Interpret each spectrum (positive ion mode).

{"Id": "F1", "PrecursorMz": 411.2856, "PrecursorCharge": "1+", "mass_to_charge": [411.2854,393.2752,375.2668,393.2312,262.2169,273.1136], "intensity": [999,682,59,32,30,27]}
Likely formula C22H38N2O5 ([M+H]+, ion C22H39N2O5+). Confidence 0.90. RT = 545 s.
Peak assignments: 411.2854 precursor; 393.2752 C22H37N2O4+ (H2O lost); 262.2169 C17H28NO+

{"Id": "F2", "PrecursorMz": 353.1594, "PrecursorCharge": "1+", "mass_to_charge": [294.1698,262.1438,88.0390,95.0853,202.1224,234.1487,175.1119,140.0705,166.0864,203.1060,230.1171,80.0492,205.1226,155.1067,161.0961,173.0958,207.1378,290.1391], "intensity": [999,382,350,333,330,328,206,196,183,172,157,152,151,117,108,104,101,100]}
Mass differences fit C6H12O6 to 173.0958. Low-mass fragments fit 166.0864 C9H12NO2+, 155.1067 C9H15O2+, 140.0705 C7H10NO2+, 95.0853 C7H11+, 88.0390 C3H6NO2+, 80.0492 C5H6N+. RT = 406 s

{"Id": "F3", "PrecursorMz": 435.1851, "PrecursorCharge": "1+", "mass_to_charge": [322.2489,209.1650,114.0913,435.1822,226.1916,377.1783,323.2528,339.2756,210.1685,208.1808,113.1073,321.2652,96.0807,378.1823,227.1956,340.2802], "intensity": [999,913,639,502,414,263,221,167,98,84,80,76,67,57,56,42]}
Low-mass fragments fit 114.0913 C6H12NO+, 113.1073 C6H13N2+, 96.0807 C6H10N+. RT = 398 s

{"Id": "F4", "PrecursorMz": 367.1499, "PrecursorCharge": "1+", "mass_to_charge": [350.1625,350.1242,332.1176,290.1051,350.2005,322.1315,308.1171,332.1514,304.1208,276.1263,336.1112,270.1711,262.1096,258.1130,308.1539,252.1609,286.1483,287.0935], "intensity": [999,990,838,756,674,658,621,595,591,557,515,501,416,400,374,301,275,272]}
Best ion formula, uncertain: C17H23N2O7+. RT = 232 s

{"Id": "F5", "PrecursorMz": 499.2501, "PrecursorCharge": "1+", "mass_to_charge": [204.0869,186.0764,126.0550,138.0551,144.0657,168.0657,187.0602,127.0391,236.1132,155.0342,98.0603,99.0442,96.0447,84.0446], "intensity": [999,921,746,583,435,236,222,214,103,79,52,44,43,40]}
Likely formula C20H35NO12 ([M+NH4]+, ion C20H39N2O12+). Likely class: Organooxygen compounds. Confidence 0.82. RT = 220 s.
Peak assignments: 236.1132 C9H18NO6+; 204.0869 C8H14NO5+; 187.0602 C8H11O5+; 186.0764 C8H12NO4+; 168.0657 C8H10NO3+; 155.0342 C7H7O4+; 144.0657 C6H10NO3+; 138.0551 C7H8NO2+; 127.0391 C6H7O3+; 126.0550 C6H8NO2+; 99.0442 C5H7O2+; 98.0603 C5H8NO+; 96.0447 C5H6NO+; 84.0446 C4H6NO+

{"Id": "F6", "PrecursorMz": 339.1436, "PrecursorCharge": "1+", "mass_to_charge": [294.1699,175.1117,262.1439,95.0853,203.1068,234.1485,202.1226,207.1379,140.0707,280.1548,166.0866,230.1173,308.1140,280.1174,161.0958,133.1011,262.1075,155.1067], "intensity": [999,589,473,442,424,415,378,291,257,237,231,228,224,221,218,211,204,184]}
Low-mass fragments fit 166.0866 C9H12NO2+, 155.1067 C9H15O2+, 140.0707 C7H10NO2+, 133.1011 C10H13+, 95.0853 C7H11+. RT = 416 s

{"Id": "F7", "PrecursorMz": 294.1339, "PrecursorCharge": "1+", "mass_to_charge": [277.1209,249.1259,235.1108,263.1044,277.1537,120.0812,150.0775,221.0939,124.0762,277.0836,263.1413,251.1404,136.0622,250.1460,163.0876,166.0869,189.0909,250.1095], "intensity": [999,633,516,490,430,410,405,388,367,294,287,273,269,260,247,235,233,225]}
Best ion formula, uncertain: C15H20NO5+. Much of the strong signal is not assigned to this ion. RT = 178 s

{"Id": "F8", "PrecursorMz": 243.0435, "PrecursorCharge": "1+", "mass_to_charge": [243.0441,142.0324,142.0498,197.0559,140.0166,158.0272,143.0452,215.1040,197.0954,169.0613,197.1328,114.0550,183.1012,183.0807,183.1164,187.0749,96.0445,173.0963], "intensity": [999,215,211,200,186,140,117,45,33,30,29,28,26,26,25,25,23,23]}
Best ion formula, uncertain: C9H11N2O4S+. Confidence 0.54. RT = 440 s.
Peak assignments: 243.0441 precursor; 197.0559 C8H9N2O4+ (CH2S lost); 169.0613 C7H9N2O3+ (C2H2OS lost); 158.0272 C6H8NO2S+ (C3H3NO2 lost); 143.0452 C5H7N2O3+ (C4H4OS lost); 142.0498 C6H8NO3+; 142.0324 C6H8NOS+; 140.0166 C6H6NOS+; 114.0550 C5H8NO2+; 96.0445 C5H6NO+

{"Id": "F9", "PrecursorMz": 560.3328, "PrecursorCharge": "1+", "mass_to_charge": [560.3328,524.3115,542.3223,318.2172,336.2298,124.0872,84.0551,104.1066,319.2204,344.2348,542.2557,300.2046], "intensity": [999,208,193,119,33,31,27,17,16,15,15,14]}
Likely formula C30H45N3O7 ([M+H]+, ion C30H46N3O7+). Confidence 0.70. RT = 585 s.
Peak assignments: 560.3328 precursor; 542.3223 C30H44N3O6+ (H2O lost); 524.3115 C30H42N3O5+ (2 H2O lost); 336.2298 C20H32O4+•; 318.2172 C18H28N3O2+; 124.0872 C6H10N3+; 104.1066 C5H14NO+; 84.0551 C3H6N3+

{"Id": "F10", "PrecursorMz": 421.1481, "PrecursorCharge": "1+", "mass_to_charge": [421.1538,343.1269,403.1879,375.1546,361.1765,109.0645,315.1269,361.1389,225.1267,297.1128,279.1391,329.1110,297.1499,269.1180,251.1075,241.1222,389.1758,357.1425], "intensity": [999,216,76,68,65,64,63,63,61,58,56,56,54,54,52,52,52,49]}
Low-mass fragments fit 109.0645 C7H9O+. RT = 471 s

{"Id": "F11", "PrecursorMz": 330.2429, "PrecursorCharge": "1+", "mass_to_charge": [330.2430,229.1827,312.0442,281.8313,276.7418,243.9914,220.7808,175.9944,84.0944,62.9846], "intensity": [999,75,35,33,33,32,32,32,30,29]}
Likely formula C21H31NO2 ([M+H]+, ion C21H32NO2+). RT = 503 s

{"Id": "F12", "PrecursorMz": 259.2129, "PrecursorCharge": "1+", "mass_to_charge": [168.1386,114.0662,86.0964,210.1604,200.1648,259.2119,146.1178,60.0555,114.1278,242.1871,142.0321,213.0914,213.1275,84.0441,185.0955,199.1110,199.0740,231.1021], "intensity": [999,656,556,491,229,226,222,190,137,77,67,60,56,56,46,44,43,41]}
Likely formula C12H26N4O2 ([M+H]+, ion C12H27N4O2+). Likely class: Carboxylic acids and derivatives. A better scan would help confirm this. Confidence 0.77. RT = 352 s.
Peak assignments: 259.2119 precursor; 242.1871 C12H24N3O2+ (NH3 lost); 210.1604 C11H20N3O+ (CH7NO lost); 200.1648 C11H22NO2+ (CH5N3 lost); 168.1386 C10H18NO+ (C2H9N3O lost); 146.1178 C7H16NO2+; 114.1278 C7H16N+; 114.0662 C4H8N3O+; 86.0964 C5H12N+; 84.0441 C4H6NO+

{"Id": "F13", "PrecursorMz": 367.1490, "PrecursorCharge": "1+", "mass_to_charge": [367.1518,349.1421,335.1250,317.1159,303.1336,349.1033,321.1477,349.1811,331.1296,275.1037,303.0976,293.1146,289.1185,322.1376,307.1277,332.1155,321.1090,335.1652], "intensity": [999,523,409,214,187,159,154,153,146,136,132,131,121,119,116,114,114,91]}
Mass differences fit C2H4O2 to 307.1277, CH2O2 + H2O to 303.1336. RT = 196 s

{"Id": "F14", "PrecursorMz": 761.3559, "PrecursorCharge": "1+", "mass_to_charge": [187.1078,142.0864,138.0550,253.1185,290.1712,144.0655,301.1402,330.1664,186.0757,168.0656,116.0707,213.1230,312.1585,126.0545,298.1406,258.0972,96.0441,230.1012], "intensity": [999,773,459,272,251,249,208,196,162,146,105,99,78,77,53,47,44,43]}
Best ion formula, uncertain: C32H53N6O15+. Confidence 0.75. RT = 301 s.
Peak assignments: 330.1664 C14H24N3O6+; 312.1585 C19H22NO3+; 298.1406 C13H20N3O5+; 290.1712 C12H24N3O5+; 258.0972 C11H16NO6+; 253.1185 C12H17N2O4+; 213.1230 C10H17N2O3+; 187.1078 C8H15N2O3+; 186.0757 C8H12NO4+; 168.0656 C8H10NO3+; 144.0655 C6H10NO3+; 142.0864 C7H12NO2+; 138.0550 C7H8NO2+; 126.0545 C6H8NO2+; 116.0707 C5H10NO2+; 96.0441 C5H6NO+

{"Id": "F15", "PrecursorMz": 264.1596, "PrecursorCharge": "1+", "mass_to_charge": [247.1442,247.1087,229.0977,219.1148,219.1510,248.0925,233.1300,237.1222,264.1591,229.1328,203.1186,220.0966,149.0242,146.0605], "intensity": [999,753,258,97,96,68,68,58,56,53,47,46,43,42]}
Probably not a sample metabolite as such: calcium adduct ion, CaC9H26N3O3+. Confidence 0.65. RT = 186 s

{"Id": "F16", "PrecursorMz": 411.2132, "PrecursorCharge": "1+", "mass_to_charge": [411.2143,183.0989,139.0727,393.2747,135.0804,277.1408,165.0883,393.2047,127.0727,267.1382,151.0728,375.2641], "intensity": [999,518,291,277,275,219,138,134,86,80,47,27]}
Likely formula C21H26N6O3 ([M+H]+, ion C21H27N6O3+). Likely class: Benzene and substituted derivatives. A better scan would help confirm this. Confidence 0.85. RT = 533 s.
Peak assignments: 411.2143 precursor; 277.1408 C12H17N6O2+; 183.0989 C6H11N6O+; 165.0883 C6H9N6+; 135.0804 C9H11O+
Possible structures for C21H26N6O3 [M+H]+ (probability): CC(C)(c1ccc(O)cc1)c1ccc(OCC(O)CNc2nc(N)nc(N)n2)cc1 (in silico), p=0.17; none of these, p=0.83

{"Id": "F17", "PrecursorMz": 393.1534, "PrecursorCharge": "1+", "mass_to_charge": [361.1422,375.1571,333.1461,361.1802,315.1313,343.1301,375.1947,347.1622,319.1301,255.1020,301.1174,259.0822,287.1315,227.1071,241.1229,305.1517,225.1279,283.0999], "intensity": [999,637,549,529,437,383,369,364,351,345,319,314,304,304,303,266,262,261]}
Not annotated. RT = 361 s

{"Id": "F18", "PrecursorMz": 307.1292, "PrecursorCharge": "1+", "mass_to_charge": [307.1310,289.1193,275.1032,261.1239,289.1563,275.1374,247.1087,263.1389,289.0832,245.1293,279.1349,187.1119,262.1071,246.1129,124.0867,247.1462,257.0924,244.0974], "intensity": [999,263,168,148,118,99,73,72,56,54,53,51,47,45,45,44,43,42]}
Mass differences fit H2O to 289.1193, CH4O to 275.1032, CH2O2 to 261.1239, C2H4O2 to 247.1087. Low-mass fragments fit 124.0867 C6H10N3+. RT = 193 s

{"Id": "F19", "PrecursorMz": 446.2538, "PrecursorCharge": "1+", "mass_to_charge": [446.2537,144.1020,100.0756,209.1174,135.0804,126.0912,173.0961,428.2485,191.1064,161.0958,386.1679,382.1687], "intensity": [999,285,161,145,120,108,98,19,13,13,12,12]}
Likely formula C25H35NO6 ([M+H]+, ion C25H36NO6+). Likely class: Benzene and substituted derivatives. Confidence 0.86. RT = 490 s.
Peak assignments: 446.2537 precursor; 209.1174 C12H17O3+; 191.1064 C12H15O2+; 173.0961 C12H13O+; 161.0958 C11H13O+; 144.1020 C7H14NO2+; 135.0804 C9H11O+; 126.0912 C7H12NO+; 100.0756 C5H10NO+
Possible structures for C25H35NO6 [M+H]+ (probability): CC(C)(c1ccc(OCC(O)CO)cc1)c1ccc(OCC(O)CN2CCOCC2)cc1 (in silico), p=0.20; none of these, p=0.80

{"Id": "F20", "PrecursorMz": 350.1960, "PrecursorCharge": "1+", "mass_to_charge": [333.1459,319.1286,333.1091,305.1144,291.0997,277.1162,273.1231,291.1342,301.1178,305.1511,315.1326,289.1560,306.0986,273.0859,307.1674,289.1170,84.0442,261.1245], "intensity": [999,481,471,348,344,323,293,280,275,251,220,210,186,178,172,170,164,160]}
Low-mass fragments fit 84.0442 C4H6NO+. RT = 179 s

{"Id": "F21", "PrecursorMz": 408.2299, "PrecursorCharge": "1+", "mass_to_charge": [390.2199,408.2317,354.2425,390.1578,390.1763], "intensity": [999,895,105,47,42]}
Best ion formula, uncertain: C23H35ClNO3+. Confidence 0.57. RT = 475 s.
Peak assignments: 408.2317 precursor; 390.2199 C23H33ClNO2+ (H2O lost); 354.2425 C23H32NO2+ (H3ClO lost)
Possible structures for C23H34ClNO3 [M+H]+ (probability): CCCCCC(O)c1ccc(N2CCC(Cl)C2CC=CCCCC(=O)O)cc1, p=0.36; Pinnarine, CC1=CCC2CCCC3(CCCC3C(C)C=CC(O)C=C(Cl)CCOC1=O)N2, p=0.11; none of these, p=0.53

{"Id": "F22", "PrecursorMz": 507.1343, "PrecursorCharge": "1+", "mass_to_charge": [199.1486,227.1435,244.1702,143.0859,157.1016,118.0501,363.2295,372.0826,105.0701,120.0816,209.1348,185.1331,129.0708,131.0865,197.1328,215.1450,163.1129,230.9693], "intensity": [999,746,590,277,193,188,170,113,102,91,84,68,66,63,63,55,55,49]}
Low-mass fragments fit 157.1016 C12H13+, 143.0859 C11H11+, 118.0501 C4H8NO3+, 105.0701 C8H9+. RT = 362 s

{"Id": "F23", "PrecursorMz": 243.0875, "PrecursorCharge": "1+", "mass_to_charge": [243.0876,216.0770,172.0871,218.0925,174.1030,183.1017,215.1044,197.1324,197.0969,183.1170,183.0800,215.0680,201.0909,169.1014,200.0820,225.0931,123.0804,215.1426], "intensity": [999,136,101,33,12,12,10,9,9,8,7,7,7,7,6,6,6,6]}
[M+H]+ of C12H10N4O2; best candidate, uncertain: lumichrome, Cc1cc2nc3[nH]c(=O)[nH]c(=O)c3nc2cc1C. A better scan would help confirm this. Confidence 0.59. RT = 458 s.
Peak assignments: 243.0876 precursor; 216.0770 C11H10N3O2+ (HCN lost); 200.0820 C11H10N3O+ (HNCO lost); 172.0871 C10H10N3+ (C2HNO2 lost)
Possible structures for C12H10N4O2 [M+H]+ (probability): lumichrome, Cc1cc2nc3[nH]c(=O)[nH]c(=O)c3nc2cc1C, p=0.59; 8,9-dimethyl-1H-pyrimido[5,4-c]cinnoline-2,4-dione, Cc1cc2nnc3c(=O)[nH]c(=O)[nH]c3c2cc1C, p=0.05; none of these, p=0.36

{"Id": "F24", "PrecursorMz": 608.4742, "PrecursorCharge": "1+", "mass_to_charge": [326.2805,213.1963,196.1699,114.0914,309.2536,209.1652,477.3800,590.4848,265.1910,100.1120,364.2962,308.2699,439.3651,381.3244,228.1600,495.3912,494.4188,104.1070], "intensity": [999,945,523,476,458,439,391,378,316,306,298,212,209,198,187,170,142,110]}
Likely formula C33H61N5O5 ([M+H]+, ion C33H62N5O5+). A better scan would help confirm this. Confidence 0.71. RT = 587 s.
Peak assignments: 495.3912 C27H51N4O4+; 477.3800 C27H49N4O3+; 439.3651 C24H47N4O3+; 364.2962 C21H38N3O2+; 326.2805 C18H36N3O2+; 309.2536 C18H33N2O2+; 308.2699 C18H34N3O+; 265.1910 C15H25N2O2+; 228.1600 C12H22NO3+; 213.1963 C12H25N2O+; 209.1652 C12H21N2O+; 196.1699 C12H22NO+; 114.0914 C6H12NO+; 104.1070 C5H14NO+; 100.1120 C6H14N+

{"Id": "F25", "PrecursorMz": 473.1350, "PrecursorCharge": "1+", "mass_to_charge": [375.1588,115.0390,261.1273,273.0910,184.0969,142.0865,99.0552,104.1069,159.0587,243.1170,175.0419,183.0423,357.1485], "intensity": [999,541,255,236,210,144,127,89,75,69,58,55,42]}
Ranked ion formulas (unconfirmed): C16H30N2O10PS+, score 0.63. Under C16H30N2O10PS+: assigned ions: 375.1588 C16H27N2O6S+, 357.1485 C14H30O6PS+, 261.1273 C11H21N2O3S+, 184.0969 C9H14NO3+, 183.0423 C5H12O5P+, 159.0587 C6H11N2OS+, 142.0865 C7H12NO2+, 115.0390 C5H7O3+, 104.1069 C5H14NO+, 99.0552 C4H7N2O+. Mass differences fit H3PO4 to 375.1588. RT = 360 s

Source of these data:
Source given for the study: environmental samples
Acquired on: Q Exactive
Preparation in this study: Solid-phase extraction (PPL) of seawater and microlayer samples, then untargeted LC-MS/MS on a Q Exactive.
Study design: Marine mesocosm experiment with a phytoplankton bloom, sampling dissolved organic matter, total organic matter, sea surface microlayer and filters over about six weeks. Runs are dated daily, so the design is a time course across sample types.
Extract: solid-phase extraction (PPL)
Setting: seaspray mesocosm
Material: total organic matter
Project: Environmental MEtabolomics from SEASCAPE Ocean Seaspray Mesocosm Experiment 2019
